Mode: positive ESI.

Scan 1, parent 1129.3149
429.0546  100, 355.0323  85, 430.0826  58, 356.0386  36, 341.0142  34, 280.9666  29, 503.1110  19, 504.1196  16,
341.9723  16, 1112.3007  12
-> Likely siloxane background ion. A better scan would help confirm this. tR 68.9 min.

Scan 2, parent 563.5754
563.5770  100 (precursor), 509.5297  49 (C34H69O2+ loss of C4H6), 95.0854  25 (C7H11+), 109.1012  21 (C8H13+), 97.1010  20 (C7H13+), 111.1169  13 (C8H15+), 123.1169  13 (C9H15+), 139.1117  9 (C9H15O+),
135.1169  7 (C10H15+), 153.1277  7 (C10H17O+)
-> Best ion formula, uncertain: C38H75O2+. A better scan would help confirm this. tR 68.9 min.

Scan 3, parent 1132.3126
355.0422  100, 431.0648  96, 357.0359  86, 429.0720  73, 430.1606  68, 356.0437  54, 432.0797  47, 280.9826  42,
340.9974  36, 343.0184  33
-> Likely siloxane background ion. A better scan would help confirm this. tR 69.0 min.

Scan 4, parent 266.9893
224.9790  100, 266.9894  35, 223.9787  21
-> Likely inorganic or metal-containing ion. tR 69.2 min.

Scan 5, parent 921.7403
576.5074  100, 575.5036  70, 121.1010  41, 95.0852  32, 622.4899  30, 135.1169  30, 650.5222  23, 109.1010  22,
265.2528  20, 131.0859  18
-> Low-mass fragments fit 135.1169 C10H15+, 131.0859 C10H11+, 121.1010 C9H13+, 109.1010 C8H13+, 95.0852 C7H11+. Formula: undetermined. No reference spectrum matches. tR 69.3 min.

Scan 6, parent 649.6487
649.6479  100 (precursor), 95.0853  77 (C7H11+), 109.1010  63 (C8H13+), 239.2370  62 (C16H31O+), 297.2788  56 (C19H37O2+), 97.1009  50 (C7H13+), 257.2477  34 (C16H33O2+), 123.1169  34 (C9H15+),
111.1168  26 (C8H15+), 99.1166  24 (C7H15+)
-> Best ion formula, uncertain: C43H85O3+. This ion alone may not settle the call. tR 69.4 min.

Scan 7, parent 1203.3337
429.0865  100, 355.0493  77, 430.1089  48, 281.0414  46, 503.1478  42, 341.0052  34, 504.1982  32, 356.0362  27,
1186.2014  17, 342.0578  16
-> Likely siloxane background ion. A better scan would help confirm this. tR 69.5 min.

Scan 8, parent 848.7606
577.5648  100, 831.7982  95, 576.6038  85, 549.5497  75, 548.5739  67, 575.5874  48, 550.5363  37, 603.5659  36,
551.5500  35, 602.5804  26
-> Best ion formula, uncertain: C53H100NO6+. The selected precursor is its M+2 isotope peak. tR 69.8 min.

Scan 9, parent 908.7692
563.5418  100, 891.8393  22, 623.5219  10, 635.5787  9 (C44H75O2+), 311.1957  8, 293.1611  4, 609.6177  3, 649.5613  3,
891.1106  3, 637.5833  2
-> Best ion formula, uncertain: C58H102NO6+. tR 69.9 min.

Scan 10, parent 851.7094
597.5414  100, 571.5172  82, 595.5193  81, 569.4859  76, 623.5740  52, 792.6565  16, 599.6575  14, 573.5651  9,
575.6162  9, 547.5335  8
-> Best ion formula, uncertain: C53H96NaO6+. A better scan would help confirm this. tR 69.9 min.

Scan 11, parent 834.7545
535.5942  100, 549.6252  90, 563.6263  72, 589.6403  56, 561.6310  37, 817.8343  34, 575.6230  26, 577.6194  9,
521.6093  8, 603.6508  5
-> Composition C52H100NO6+; not identified further. A better scan would help confirm this. tR 70.0 min.

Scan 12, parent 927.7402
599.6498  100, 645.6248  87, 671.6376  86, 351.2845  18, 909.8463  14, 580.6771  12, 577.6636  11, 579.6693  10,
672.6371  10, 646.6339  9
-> Composition C59H100NaO6+; not identified further. A better scan would help confirm this. tR 70.1 min.

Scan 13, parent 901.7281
901.7253  100 (precursor), 645.4859  22 (C41H66NaO4+), 551.5029  14, 623.5039  9 (C41H67O4+), 573.4856  9, 351.2297  6 (C22H32NaO2+), 184.0738  4 (C9H12O4+•), 95.0854  3 (C7H11+),
617.4569  2, 602.5198  2
-> Best ion formula, uncertain: C57H98NaO6+. tR 70.3 min.

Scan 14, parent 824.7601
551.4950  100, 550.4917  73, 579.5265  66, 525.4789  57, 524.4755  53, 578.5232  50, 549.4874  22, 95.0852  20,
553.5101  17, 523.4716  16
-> Best ion formula, uncertain: C51H100NO6+. The selected precursor is its M+2 isotope peak. tR 70.4 min.

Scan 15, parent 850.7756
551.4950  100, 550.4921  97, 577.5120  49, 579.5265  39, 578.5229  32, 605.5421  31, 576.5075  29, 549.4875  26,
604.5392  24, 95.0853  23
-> Best ion formula, uncertain: C53H102NO6+. The selected precursor is its M+2 isotope peak. tR 70.4 min.

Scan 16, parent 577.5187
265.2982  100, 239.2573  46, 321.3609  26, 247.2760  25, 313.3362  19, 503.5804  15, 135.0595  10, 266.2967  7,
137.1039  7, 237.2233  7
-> Best ion formula, uncertain: C37H69O4+. tR 70.4 min.

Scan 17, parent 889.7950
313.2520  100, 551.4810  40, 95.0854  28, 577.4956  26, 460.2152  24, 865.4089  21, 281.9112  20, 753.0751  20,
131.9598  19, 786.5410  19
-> Best ion formula, uncertain: C55H105N2O6+. This ion alone may not settle the call. tR 70.5 min.

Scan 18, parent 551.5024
551.5021  100 (precursor), 95.0854  68 (C7H11+), 109.1012  44 (C8H13+), 123.1170  27 (C9H15+), 97.1010  24 (C7H13+), 239.2373  23 (C16H31O+), 137.1327  14 (C10H17+), 111.1169  10 (C8H15+),
121.1013  10 (C9H13+), 135.1170  9 (C10H15+)
-> Best ion formula, uncertain: C35H67O4+. Likely class: Glycerolipids. A better scan would help confirm this. tR 70.5 min.

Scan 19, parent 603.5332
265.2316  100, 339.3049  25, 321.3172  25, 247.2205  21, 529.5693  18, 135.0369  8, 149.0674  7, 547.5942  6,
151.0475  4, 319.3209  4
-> Composition C39H71O4+; not identified further. A better scan would help confirm this. tR 70.6 min.

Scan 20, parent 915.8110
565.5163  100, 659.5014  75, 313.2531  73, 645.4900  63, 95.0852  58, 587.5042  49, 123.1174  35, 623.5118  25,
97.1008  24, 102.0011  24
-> Low-mass fragments fit 123.1174 C9H15+, 97.1008 C7H13+, 95.0852 C7H11+. Formula: undetermined. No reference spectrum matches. tR 70.6 min.

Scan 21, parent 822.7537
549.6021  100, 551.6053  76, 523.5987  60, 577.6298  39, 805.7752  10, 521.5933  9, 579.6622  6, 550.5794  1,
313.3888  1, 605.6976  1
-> Best ion formula, uncertain: C51H100NO6+. tR 70.7 min.

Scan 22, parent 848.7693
575.6135  100 (C40H79O+), 549.6202  86, 577.6198  83, 551.6321  75, 603.6440  17 (C42H83O+), 831.8151  17, 547.5884  12, 579.5878  8,
523.5941  7, 605.6577  5 (C42H85O+)
-> Best ion formula, uncertain: C53H102NO6+. A better scan would help confirm this. tR 70.8 min.

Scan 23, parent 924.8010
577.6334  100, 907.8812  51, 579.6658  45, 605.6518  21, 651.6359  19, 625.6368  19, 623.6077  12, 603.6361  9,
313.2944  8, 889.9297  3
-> Best ion formula, uncertain: C59H106NO6+. tR 70.8 min.

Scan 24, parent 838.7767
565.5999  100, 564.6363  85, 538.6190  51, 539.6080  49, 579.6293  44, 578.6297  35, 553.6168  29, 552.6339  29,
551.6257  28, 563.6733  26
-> Best ion formula, uncertain: C52H102NO6+. The selected precursor is its M+2 isotope peak. tR 70.8 min.

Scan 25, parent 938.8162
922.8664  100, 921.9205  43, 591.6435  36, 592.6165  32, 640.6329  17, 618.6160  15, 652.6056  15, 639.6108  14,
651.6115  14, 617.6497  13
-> Best ion formula, uncertain: C60H108NO6+. tR 70.9 min.

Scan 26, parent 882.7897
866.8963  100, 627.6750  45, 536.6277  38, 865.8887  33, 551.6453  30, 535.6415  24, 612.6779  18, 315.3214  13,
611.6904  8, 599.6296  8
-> Best ion formula, uncertain: C57H104NO5+. tR 71.0 min.

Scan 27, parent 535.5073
97.1010  100 (C7H13+), 95.0852  47 (C7H11+), 111.1168  44 (C8H15+), 109.1009  32 (C8H13+), 135.1169  27 (C10H15+), 121.1010  25 (C9H13+), 123.1167  23 (C9H15+), 535.5038  20 (precursor),
237.2219  16 (C16H29O+), 149.1323  12 (C11H17+)
-> Best ion formula, uncertain: C35H67O3+. tR 71.0 min.

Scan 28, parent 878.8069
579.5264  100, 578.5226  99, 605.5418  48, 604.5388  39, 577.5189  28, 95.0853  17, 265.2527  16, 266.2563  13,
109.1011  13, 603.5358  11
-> Low-mass fragments fit 109.1011 C8H13+, 95.0853 C7H11+. Formula: undetermined. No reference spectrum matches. tR 71.1 min.

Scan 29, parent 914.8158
897.8600  100, 615.5941  62 (C38H79O5+), 605.5994  31, 603.6074  31 (C41H79O2+), 641.6118  24 (C43H79NO2+•), 601.5793  20 (C40H75NO2+•), 577.5772  20, 591.5811  19,
617.5760  16 (C40H75NO3+•), 879.8632  16
-> Best ion formula, uncertain: C58H108NO6+. A better scan would help confirm this. tR 71.1 min.

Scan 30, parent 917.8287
95.0854  100 (C7H11+), 313.2523  80 (C22H33O+), 121.1012  79 (C9H13+), 109.1012  74 (C8H13+), 661.5770  64 (C42H77O5+), 315.2716  41, 135.1174  37 (C10H15+), 149.1335  36,
97.1008  34 (C7H13+), 579.5155  34
-> Best ion formula, uncertain: C57H109N2O6+. A better scan would help confirm this. tR 71.1 min.
Structure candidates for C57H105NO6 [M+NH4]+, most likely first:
0.14 [3-amino-2,3-di(octadec-9-enoyloxy)propyl] octadec-9-enoate, CCCCCCCCC=CCCCCCCCC(=O)OCC(OC(=O)CCCCCCCC=CCCCCCCCC)C(N)OC(=O)CCCCCCCC=CCCCCCCCC
0.86 none of these

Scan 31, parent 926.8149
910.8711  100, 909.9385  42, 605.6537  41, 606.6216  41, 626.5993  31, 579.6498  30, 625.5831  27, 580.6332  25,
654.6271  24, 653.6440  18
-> Best ion formula, uncertain: C59H108NO6+. tR 71.2 min.

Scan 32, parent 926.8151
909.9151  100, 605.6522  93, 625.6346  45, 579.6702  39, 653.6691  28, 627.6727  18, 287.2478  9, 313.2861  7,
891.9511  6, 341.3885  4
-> Composition C59H108NO6+; not identified further. A better scan would help confirm this. tR 71.2 min.

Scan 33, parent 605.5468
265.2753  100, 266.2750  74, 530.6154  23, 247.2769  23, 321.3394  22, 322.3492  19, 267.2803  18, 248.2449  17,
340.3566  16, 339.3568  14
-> Composition C39H73O4+; not identified further. A better scan would help confirm this. tR 71.3 min.

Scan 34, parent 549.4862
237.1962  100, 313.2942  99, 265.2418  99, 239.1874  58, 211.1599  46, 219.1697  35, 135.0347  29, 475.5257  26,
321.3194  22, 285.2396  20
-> Composition C35H65O4+; not identified further. A better scan would help confirm this. tR 71.3 min.

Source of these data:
Species: Homo sapiens
Mass spectrometer: LTQ Orbitrap Velos
Preparation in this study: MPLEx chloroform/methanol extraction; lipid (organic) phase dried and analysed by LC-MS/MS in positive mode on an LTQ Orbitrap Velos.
Sample: method: lipidomics, positive mode; treatment: mock infection; time: 3 hours; material: Calu-3 2B4 cells
Study: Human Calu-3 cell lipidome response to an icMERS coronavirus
